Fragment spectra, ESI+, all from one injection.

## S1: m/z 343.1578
BIG PEAKS (> 40 %): 105.034 [C7H5O+] 163.077 [C10H11O2+]. MID-SIZE PEAKS (10–40 %): 106.038. SMALL PEAKS (≤ 10 %): 164.080.
Call: [M+H]+ of C20H22O5; best candidate, uncertain: Di(propylene glycol) dibenzoate, CC(COCC(C)OC(=O)c1ccccc1)OC(=O)c1ccccc1. It comes off at 6.7 min.
Possible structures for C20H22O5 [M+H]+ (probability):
Di(propylene glycol) dibenzoate, CC(COCC(C)OC(=O)c1ccccc1)OC(=O)c1ccccc1, p=0.61
2-(2-benzoyloxypropoxy)propyl benzoate, CC(COC(=O)c1ccccc1)OCC(C)OC(=O)c1ccccc1, p=0.11
3-(3-benzoyloxypropoxy)propyl benzoate, O=C(OCCCOCCCOC(=O)c1ccccc1)c1ccccc1, p=0.10
2-(1-benzoyloxypropan-2-yloxy)propyl benzoate, CC(COC(=O)c1ccccc1)OC(C)COC(=O)c1ccccc1, p=0.09
something else, p=0.09

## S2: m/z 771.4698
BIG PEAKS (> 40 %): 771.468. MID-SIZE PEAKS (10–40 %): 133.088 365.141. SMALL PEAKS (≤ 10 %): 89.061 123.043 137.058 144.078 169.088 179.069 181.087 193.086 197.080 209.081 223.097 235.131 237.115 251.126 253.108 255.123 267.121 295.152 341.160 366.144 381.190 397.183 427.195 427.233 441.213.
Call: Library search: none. No confident formula. By mass alone: 89.061 C4H9O2+. It comes off at 6.9 min.

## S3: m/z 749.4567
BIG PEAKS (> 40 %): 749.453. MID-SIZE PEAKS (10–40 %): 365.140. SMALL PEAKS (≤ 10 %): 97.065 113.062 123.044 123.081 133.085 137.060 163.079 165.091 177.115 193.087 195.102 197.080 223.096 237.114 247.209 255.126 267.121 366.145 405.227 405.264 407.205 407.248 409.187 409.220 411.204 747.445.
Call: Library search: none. No confident formula. It comes off at 6.9 min.

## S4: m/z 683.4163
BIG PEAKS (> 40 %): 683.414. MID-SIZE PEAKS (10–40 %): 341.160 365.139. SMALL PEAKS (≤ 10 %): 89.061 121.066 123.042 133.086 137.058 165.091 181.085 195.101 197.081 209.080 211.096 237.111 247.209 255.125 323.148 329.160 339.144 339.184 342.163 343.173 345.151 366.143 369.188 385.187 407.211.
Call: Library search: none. No confident formula. By mass alone: 89.061 C4H9O2+. It comes off at 6.9 min.

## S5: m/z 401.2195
BIG PEAKS (> 40 %): 123.008 141.019 [C6H5O4+] 159.031 169.015 187.025 [C7H7O6+]. MID-SIZE PEAKS (10–40 %): 105.035 [C7H5O+] 113.022 [C5H5O3+] 123.042 123.080 139.076 [C8H11O2+] 163.076 [C10H11O2+] 197.011 197.080 255.124. SMALL PEAKS (≤ 10 %): 85.029 [C4H5O2+] 97.030 97.066 [C6H9O+] 113.061 [C6H9O2+] 125.024 [C6H5O3+] 137.059 142.024 151.076 [C9H11O2+] 170.017 181.085 188.028 209.083 215.019 [C8H7O7+] 399.290.
Call: Likely formula C20H32O8 ([M+H]+, ion C20H33O8+). Likely class: Carboxylic acids and derivatives. It comes off at 7.0 min.

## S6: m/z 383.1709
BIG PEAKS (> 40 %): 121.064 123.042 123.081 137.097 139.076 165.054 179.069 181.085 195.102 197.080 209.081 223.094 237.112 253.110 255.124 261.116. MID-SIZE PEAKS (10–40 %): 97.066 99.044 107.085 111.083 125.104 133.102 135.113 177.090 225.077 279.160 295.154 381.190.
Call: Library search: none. Candidate ion formulas, none certain: C20H23N4O4+ (score 0.34, explains 96%). By mass alone: 133.102 C10H13+, 97.066 C6H9O+. It comes off at 7.0 min.

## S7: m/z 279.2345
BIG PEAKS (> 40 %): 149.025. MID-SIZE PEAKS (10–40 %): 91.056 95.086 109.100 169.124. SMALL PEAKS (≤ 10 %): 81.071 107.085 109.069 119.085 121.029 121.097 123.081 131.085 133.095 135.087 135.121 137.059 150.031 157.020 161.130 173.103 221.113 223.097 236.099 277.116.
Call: Best ion formula, uncertain: C18H31O2+. A better scan would help confirm this. Much of the strong signal is not assigned to this ion. It comes off at 7.0 min.

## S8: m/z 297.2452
BIG PEAKS (> 40 %): 95.086 [C7H11+] 109.103 [C8H13+] 169.122 [C10H17O2+] 183.139 [C11H19O2+]. MID-SIZE PEAKS (10–40 %): 81.071 [C6H9+] 93.071 [C7H9+] 107.087 [C8H11+] 109.065 [C7H9O+] 111.080 [C7H11O+] 121.101 123.081 127.076 [C7H11O2+] 135.083 135.118 [C10H15+] 137.097 149.133 [C11H17+] 155.145 [C10H19O+] 169.160 [C11H21O+] 179.069 184.142 186.223 237.114 295.154. SMALL PEAKS (≤ 10 %): 79.054 [C6H7+] 99.044 [C5H7O2+] 123.119 151.149 [C11H19+] 159.116 [C12H15+].
Call: Best ion formula, uncertain: C18H33O3+. It comes off at 7.1 min.

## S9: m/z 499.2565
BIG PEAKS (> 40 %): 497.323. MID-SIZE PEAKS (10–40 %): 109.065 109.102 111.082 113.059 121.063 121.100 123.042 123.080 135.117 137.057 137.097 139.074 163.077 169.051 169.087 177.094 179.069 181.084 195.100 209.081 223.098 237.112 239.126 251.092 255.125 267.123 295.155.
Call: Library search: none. No confident formula. By mass alone: 135.117 C10H15+, 111.082 C7H11O+, 109.102 C8H13+. It comes off at 7.1 min.

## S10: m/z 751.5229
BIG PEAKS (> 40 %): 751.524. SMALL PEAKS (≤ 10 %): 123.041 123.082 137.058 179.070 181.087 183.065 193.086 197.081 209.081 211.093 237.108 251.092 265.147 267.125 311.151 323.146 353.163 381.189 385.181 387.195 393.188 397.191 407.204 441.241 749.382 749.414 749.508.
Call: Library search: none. Candidate ion formulas, none certain: C41H77NaO8P+ (score 0.25, explains 100%). It comes off at 7.2 min.

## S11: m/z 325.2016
BIG PEAKS (> 40 %): 325.201. MID-SIZE PEAKS (10–40 %): 97.065 109.101 121.103 123.043 123.081 137.097 269.138. SMALL PEAKS (≤ 10 %): 93.071 95.048 101.059 109.064 111.082 135.079 137.057 139.010 139.076 145.102 151.116 163.112 175.114 181.087 187.153 193.083 197.080 251.091 265.108 323.146.
Call: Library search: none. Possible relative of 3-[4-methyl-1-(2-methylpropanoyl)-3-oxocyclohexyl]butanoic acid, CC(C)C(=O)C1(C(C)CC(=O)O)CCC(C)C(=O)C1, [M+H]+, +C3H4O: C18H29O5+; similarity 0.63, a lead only. Candidate ion formulas, none certain: C18H29O5+ (score 0.54, explains 70%). Top candidate: [M+H]+ of C18H28O5. If C18H29O5+: assigned ions: 269.138 C14H21O5+, 175.114 C12H15O+, 163.112 C11H15O+, 145.102 C11H13+, 139.076 C8H11O2+, 135.079 C9H11O+, 111.082 C7H11O+, 109.101 C8H13+, 109.064 C7H9O+, 101.059 C5H9O2+, 97.065 C6H9O+, 95.048 C6H7O+, 93.071 C7H9+. Precursor loses C4H8 to 269.138. It comes off at 7.4 min.

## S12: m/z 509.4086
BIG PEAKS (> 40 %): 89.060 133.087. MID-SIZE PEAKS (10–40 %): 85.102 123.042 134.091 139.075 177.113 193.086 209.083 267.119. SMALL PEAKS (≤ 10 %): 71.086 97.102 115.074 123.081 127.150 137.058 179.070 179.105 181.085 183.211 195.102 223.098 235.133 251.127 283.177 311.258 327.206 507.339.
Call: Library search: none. No confident formula. By mass alone: 127.150 C9H19+, 97.102 C7H13+, 89.060 C4H9O2+, 85.102 C6H13+, 71.086 C5H11+. It comes off at 7.5 min.

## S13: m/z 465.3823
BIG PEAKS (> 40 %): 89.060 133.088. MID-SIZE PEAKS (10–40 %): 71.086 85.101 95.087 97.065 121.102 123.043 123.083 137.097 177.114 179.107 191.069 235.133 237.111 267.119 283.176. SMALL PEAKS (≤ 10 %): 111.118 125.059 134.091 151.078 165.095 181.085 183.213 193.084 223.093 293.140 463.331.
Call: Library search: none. No confident formula. By mass alone: 111.118 C8H15+, 89.060 C4H9O2+, 85.101 C6H13+, 71.086 C5H11+. It comes off at 7.5 min.

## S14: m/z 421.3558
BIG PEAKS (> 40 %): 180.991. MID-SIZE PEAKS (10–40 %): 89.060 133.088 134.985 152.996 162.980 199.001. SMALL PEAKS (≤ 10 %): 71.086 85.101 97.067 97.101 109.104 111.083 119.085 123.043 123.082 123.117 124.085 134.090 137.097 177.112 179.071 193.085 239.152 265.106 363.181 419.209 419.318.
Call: Best ion formula, uncertain: C23H49O6+. Much of the strong signal is not assigned to this ion. It comes off at 7.5 min.

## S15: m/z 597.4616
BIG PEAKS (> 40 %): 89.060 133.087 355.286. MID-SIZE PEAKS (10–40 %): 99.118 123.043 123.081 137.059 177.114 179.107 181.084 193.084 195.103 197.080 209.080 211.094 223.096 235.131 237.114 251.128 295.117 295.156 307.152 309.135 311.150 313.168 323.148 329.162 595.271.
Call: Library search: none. No confident formula. By mass alone: 99.118 C7H15+, 89.060 C4H9O2+. It comes off at 7.5 min.

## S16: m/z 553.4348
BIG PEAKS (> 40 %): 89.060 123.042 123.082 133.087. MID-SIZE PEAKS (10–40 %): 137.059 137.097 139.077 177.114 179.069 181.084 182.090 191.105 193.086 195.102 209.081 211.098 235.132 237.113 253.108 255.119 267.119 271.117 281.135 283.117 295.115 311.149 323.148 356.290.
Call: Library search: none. No confident formula. By mass alone: 89.060 C4H9O2+. It comes off at 7.6 min.

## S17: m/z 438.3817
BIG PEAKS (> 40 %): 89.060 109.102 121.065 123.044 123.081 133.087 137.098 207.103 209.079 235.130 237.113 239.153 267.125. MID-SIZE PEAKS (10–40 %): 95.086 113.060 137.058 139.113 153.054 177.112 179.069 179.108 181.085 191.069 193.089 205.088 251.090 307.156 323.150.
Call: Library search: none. No confident formula. By mass alone: 109.102 C8H13+, 95.086 C7H11+, 89.060 C4H9O2+. It comes off at 7.6 min.

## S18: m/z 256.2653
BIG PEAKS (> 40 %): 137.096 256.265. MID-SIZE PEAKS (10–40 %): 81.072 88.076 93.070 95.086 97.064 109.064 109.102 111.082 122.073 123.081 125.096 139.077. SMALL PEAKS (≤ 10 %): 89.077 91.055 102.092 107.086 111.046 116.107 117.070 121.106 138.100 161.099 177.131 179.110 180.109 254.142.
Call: The ion is C16H34NO+. It comes off at 7.8 min.

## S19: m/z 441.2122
BIG PEAKS (> 40 %): 109.102 [C8H13+] 123.043 123.080 137.059 177.090 181.086 209.081 237.110. MID-SIZE PEAKS (10–40 %): 95.087 [C7H11+] 107.085 [C8H11+] 121.064 121.102 123.116 [C9H15+] 137.097 139.078 153.054 [C8H9O3+] 165.053 175.115 183.063 193.087 195.103 197.081 235.132 251.127 255.124 267.121 295.157 311.156.
Call: Best ion formula, uncertain: C20H34NaO9+. A better scan would help confirm this. It comes off at 7.8 min.

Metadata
Mass spectrometer: maXis
Study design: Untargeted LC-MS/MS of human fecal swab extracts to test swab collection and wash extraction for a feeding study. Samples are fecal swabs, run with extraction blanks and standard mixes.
Sample metadata: run type: blank; method: C18 RP-UHPLC, positive ESI, Bruker maXis Impact HD
Data set: feeding study
Tags: human, fecal, swab wash test
Repository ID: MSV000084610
